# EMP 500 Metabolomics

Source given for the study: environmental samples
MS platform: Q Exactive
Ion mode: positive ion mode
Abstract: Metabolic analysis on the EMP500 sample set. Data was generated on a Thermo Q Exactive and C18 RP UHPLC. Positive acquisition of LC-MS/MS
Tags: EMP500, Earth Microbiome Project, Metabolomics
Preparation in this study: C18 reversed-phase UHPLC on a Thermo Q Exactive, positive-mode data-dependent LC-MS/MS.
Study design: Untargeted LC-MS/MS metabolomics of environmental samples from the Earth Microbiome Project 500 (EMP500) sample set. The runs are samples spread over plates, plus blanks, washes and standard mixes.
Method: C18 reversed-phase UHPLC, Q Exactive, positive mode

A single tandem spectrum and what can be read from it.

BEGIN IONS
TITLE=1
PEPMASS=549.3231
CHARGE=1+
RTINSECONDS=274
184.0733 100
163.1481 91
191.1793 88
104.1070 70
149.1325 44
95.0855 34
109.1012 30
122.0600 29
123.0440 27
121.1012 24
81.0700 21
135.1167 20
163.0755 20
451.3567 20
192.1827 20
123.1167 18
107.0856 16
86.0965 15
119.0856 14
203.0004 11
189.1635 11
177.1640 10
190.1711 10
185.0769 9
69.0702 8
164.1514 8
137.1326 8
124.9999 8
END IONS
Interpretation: By mass alone: 163.1481 C12H19+, 149.1325 C11H17+, 137.1326 C10H17+, 135.1167 C10H15+, 123.1167 C9H15+, 121.1012 C9H13+, 119.0856 C9H11+, 109.1012 C8H13+, 107.0856 C8H11+, 104.1070 C5H14NO+, 95.0855 C7H11+, 86.0965 C5H12N+, 81.0700 C6H9+, 69.0702 C5H9+. No confident formula. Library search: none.
